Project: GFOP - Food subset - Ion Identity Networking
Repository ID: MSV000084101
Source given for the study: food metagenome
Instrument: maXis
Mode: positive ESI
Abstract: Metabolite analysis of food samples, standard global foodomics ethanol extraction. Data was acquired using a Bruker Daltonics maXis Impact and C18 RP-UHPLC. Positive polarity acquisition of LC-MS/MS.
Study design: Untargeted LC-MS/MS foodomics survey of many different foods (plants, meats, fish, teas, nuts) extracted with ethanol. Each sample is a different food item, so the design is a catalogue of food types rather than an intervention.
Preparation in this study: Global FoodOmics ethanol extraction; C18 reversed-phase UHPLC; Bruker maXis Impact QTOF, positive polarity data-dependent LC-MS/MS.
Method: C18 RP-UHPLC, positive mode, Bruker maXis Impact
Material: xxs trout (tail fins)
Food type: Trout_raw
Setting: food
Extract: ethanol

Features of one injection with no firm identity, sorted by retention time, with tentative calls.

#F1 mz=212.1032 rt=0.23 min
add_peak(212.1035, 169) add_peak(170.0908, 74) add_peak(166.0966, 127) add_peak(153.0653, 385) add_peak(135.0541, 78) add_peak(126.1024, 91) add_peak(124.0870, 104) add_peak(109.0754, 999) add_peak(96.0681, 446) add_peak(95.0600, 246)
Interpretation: [M+H]+ of C9H13N3O3, probably N-Acetyl-3-methylhistidine, CC(=O)NC(Cc1cncn1C)C(=O)O.
Fragment ions: 212.1035 C9H14N3O3+ (precursor) | 166.0966 C8H12N3O+ (CH2O2 lost) | 153.0653 C7H9N2O2+ (*C(Cc1cncn1C)C(=O)O) | 135.0541 C7H7N2O+ (C2H7NO2 lost) | 126.1024 C6H12N3+ (C3H2O3 lost) | 124.0870 C6H10N3+ (C3H4O3 lost) | 109.0754 C6H9N2+ | 95.0600 C5H7N2+ (*Cc1cncn1C)
Chance of each structure for C9H13N3O3 [M+H]+: N-Acetyl-3-methylhistidine, CC(=O)NC(Cc1cncn1C)C(=O)O: 78% | N-Acetyl-1-methyl-histidine, CC(=O)NC(Cc1cn(C)cn1)C(=O)O: 3% | not listed: 19%

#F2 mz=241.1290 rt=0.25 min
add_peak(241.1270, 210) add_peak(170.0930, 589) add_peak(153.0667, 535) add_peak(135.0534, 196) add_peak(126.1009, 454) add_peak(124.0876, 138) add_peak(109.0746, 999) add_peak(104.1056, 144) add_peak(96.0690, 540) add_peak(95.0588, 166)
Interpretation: The ion is C10H17N4O3+. A better scan would help confirm this.

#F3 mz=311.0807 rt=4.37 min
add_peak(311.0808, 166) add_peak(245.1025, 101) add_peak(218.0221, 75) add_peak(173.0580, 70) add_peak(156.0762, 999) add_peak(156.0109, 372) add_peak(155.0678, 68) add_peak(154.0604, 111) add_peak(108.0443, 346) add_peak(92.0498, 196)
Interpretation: [M+H]+ of C12H14N4O4S, probably Sulfadimethoxine, COc1cc(NS(=O)(=O)c2ccc(N)cc2)nc(OC)n1. Class: Benzene and substituted derivatives.
Fragment ions: 311.0808 C12H15N4O4S+ (precursor) | 245.1025 C12H13N4O2+ (H2O2S lost) | 218.0221 C6H8N3O4S+ (*S(=O)(=O)Nc1cc(OC)nc(OC)n1) | 156.0762 C6H10N3O2+ (*Nc1cc(OC)nc(OC)n1) | 156.0109 C6H6NO2S+ (*S(=O)(=O)c1ccc(N)cc1) | 154.0604 C6H8N3O2+ (*Nc1cc(OC)nc(OC)n1) | 108.0443 C6H6NO+ | 92.0498 C6H6N+ (*c1ccc(N)cc1)
Chance of each structure for C12H14N4O4S [M+H]+: Sulfadimethoxine, COc1cc(NS(=O)(=O)c2ccc(N)cc2)nc(OC)n1: 79% | sulphamoprine, COc1cc(OC)nc(NS(=O)(=O)c2ccc(N)cc2)n1: 9% | Sulfadoxine, COc1ncnc(NS(=O)(=O)c2ccc(N)cc2)c1OC: 5% | not listed: 7%

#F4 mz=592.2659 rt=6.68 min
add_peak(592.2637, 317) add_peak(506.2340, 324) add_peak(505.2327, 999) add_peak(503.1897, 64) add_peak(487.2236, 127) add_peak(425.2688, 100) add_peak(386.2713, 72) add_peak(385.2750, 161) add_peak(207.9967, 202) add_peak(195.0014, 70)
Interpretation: Tentatively the lipid LPS 22:6 (C28H44NO9P, [M+Na]+).
Fragment ions: 592.2637 C28H44NNaO9P+ (precursor) | 425.2688 C27H37O4+ | 385.2750 C25H37O3+ | 207.9967 C3H8NNaO6P+ | 195.0014 C3H9NaO6P+

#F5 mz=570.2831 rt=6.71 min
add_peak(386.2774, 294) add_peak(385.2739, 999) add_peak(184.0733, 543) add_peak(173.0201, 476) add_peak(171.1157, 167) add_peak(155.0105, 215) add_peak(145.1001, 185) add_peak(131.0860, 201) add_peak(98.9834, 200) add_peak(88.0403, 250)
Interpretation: Probably LPS 22:6, C28H44NO9P, as [M+H]+.
Fragment ions: 385.2739 C25H37O3+ | 173.0201 C3H10O6P+ | 171.1157 C13H15+ | 155.0105 C3H8O5P+ | 145.1001 C11H13+ | 131.0860 C10H11+ | 98.9834 H4O4P+

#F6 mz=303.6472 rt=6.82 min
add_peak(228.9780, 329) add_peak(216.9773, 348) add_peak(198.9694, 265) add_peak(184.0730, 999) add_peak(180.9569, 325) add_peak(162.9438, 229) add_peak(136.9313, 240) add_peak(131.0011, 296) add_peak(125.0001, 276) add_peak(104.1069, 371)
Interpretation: No annotation.

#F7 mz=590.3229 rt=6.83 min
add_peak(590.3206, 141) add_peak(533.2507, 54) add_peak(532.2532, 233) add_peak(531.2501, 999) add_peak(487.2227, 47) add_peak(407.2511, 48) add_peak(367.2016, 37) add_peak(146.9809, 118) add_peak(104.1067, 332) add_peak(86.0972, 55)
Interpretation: Tentatively the lipid LPC 22:6 (C30H50NO7P, [M+Na]+).
Fragment ions: 590.3206 C30H50NNaO7P+ (precursor) | 531.2501 C27H41NaO7P+ (C3H9N lost) | 487.2227 C25H37NaO6P+ | 146.9809 C2H5NaO4P+ | 104.1067 C5H14NO+ | 86.0972 C5H12N+

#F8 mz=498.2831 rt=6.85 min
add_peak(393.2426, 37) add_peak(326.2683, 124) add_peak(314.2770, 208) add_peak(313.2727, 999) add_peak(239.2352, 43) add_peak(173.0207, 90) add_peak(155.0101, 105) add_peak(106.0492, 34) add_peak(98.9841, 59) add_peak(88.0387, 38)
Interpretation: Probably LPS 16:0, C22H44NO9P, as [M+H]+.
Fragment ions: 326.2683 C19H36NO3+ | 313.2727 C19H37O3+ | 239.2352 C16H31O+ | 173.0207 C3H10O6P+ | 155.0101 C3H8O5P+ | 98.9841 H4O4P+

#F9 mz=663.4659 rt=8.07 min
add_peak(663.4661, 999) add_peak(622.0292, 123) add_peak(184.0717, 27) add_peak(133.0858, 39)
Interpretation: Tentative composition C33H68NaO11+. This ion alone may not settle the call.

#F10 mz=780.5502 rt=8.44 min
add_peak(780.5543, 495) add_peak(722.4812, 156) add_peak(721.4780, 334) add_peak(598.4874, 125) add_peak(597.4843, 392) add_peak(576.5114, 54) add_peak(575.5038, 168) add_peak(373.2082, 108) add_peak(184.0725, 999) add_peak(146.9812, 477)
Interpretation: Tentative composition C42H80NNaO8P+.
Fragment ions: 780.5543 C42H80NNaO8P+ (precursor) | 721.4780 C39H71NaO8P+ (C3H9N lost) | 575.5038 C37H67O4+ | 146.9812 C2H5NaO4P+

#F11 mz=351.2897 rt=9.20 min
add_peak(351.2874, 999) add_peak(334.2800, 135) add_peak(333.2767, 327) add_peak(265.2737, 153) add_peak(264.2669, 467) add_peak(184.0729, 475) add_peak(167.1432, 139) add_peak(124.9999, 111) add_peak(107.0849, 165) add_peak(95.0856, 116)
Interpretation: Small ions: 167.1432 C11H19O+, 107.0849 C8H11+, 95.0856 C7H11+.

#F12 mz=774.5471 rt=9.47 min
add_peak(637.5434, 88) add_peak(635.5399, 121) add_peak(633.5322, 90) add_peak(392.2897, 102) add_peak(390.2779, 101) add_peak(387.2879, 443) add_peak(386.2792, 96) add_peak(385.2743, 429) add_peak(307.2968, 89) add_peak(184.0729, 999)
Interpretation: Tentative composition C45H77NO7P+.
Fragment ions: 635.5399 C43H71O3+ | 392.2897 C20H43NO4P+ | 387.2879 C25H39O3+ | 385.2743 C25H37O3+

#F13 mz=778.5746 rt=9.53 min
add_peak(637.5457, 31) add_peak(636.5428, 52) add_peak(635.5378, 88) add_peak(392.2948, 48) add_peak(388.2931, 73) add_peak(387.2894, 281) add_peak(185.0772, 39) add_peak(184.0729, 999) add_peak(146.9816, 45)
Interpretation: Tentative composition C45H81NO7P+.
Fragment ions: 392.2948 C27H38NO+ | 387.2894 C25H39O3+

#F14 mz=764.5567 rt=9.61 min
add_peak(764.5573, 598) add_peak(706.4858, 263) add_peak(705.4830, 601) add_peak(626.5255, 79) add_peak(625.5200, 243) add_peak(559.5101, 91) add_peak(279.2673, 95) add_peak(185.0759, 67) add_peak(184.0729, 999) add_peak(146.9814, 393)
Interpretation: Tentative composition C42H80NNaO7P+.
Fragment ions: 764.5573 C42H80NNaO7P+ (precursor) | 705.4830 C39H71NaO7P+ (C3H9N lost) | 625.5200 C41H69O4+ | 279.2673 C19H35O+ | 146.9814 C2H5NaO4P+

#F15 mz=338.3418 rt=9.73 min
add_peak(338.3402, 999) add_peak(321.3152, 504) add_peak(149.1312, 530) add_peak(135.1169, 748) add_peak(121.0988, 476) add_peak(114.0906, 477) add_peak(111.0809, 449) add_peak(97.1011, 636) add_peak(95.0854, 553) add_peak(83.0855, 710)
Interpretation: Ion C22H44NO+, likely [M+H]+ of C22H43NO; structure open.
Fragment ions: 338.3402 C22H44NO+ (precursor) | 321.3152 C22H41O+ (NH3 lost) | 149.1312 C11H17+ | 135.1169 C10H15+ | 114.0906 C6H12NO+ | 111.0809 C7H11O+ | 97.1011 C7H13+ | 95.0854 C7H11+ | 83.0855 C6H11+

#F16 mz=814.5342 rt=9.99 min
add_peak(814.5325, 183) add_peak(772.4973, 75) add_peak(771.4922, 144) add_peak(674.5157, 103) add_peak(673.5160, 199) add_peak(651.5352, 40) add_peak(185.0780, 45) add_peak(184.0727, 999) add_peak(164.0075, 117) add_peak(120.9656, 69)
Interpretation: Tentative composition C45H78NNaO8P+.
Fragment ions: 814.5325 C45H78NNaO8P+ (precursor) | 771.4922 C43H73NaO8P+ (C2H5N lost) | 674.5157 C44H68NO4+ | 164.0075 C2H8NNaO4P+

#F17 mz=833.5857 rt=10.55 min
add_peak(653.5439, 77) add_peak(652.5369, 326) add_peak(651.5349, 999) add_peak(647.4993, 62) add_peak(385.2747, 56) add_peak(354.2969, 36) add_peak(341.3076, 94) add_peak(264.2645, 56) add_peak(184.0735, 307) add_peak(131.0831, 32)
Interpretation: Tentative composition C47H82N2O8P+. This ion alone may not settle the call.

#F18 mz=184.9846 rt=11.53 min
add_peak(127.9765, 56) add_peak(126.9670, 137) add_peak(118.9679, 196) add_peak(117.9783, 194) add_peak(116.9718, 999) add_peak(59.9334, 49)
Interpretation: Likely inorganic or metal-containing ion.

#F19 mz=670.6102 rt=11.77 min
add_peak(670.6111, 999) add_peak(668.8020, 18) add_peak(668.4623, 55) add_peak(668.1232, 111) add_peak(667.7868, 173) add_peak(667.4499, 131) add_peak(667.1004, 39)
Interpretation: The ion is C42H81NNaO3+. This ion alone may not settle the call.

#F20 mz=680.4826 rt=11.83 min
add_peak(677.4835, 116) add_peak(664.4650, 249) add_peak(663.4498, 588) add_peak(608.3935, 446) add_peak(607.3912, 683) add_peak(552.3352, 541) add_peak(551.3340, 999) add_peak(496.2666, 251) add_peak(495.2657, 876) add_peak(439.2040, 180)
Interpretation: Tentative composition C42H67NO4P+.
Fragment ions: 663.4498 C42H64O4P+ (NH3 lost) | 607.3912 C38H56O4P+ (C4H11N lost) | 552.3352 C34H49O4P+• | 495.2657 C30H40O4P+ | 439.2040 C26H32O4P+

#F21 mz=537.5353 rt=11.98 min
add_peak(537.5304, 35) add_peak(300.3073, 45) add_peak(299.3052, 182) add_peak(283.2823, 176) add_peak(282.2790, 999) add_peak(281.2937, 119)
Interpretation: Tentatively N-[2-(hexadecanoylamino)ethyl]hexadecanamide, CCCCCCCCCCCCCCCC(=O)NCCNC(=O)CCCCCCCCCCCCCCC or a related isomer (C34H68N2O2, [M+H]+).
Fragment ions: 537.5304 C34H69N2O2+ (precursor) | 299.3052 C18H39N2O+ | 282.2790 C18H36NO+ | 281.2937 C18H37N2+
Chance of each structure for C34H68N2O2 [M+H]+: N-[2-(hexadecanoylamino)ethyl]hexadecanamide, CCCCCCCCCCCCCCCC(=O)NCCNC(=O)CCCCCCCCCCCCCCC: 68% | not listed: 32%

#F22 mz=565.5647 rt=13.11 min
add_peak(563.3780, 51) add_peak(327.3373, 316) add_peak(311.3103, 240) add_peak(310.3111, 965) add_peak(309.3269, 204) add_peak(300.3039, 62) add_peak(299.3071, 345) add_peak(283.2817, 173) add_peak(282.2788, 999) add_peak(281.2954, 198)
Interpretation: [M+H]+ of C36H72N2O2; probably N-[2-(hexadecanoylamino)ethyl]octadecanamide, CCCCCCCCCCCCCCCCCC(=O)NCCNC(=O)CCCCCCCCCCCCCCC or a near isomer.
Fragment ions: 327.3373 C20H43N2O+ | 310.3111 C20H40NO+ | 309.3269 C20H41N2+ | 282.2788 C18H36NO+ | 281.2954 C18H37N2+
Chance of each structure for C36H72N2O2 [M+H]+: N-[2-(hexadecanoylamino)ethyl]octadecanamide, CCCCCCCCCCCCCCCCCC(=O)NCCNC(=O)CCCCCCCCCCCCCCC: 73% | not listed: 27%

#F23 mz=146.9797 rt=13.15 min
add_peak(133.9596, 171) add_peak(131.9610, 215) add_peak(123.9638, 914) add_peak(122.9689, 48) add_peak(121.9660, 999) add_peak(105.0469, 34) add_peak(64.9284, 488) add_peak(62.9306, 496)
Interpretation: Likely inorganic or metal-containing ion.

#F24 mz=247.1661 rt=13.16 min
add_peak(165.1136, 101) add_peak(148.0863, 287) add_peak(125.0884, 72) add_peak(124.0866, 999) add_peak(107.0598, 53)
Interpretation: Tentative composition C12H19N6+.
Fragment ions: 165.1136 C8H13N4+ (C4H6N2 lost) | 148.0863 C8H10N3+ (C4H9N3 lost) | 124.0866 C6H10N3+ | 107.0598 C6H7N2+

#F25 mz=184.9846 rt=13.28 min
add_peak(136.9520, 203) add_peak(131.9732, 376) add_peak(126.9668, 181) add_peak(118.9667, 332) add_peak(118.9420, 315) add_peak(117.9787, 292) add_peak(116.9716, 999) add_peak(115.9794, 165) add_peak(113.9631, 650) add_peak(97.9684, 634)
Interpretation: Likely inorganic or metal-containing ion.

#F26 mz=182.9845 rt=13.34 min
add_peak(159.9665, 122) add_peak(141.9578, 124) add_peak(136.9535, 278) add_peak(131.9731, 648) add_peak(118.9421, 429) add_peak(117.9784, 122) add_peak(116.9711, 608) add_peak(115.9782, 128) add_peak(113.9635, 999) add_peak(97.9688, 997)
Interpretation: Likely inorganic or metal-containing ion.
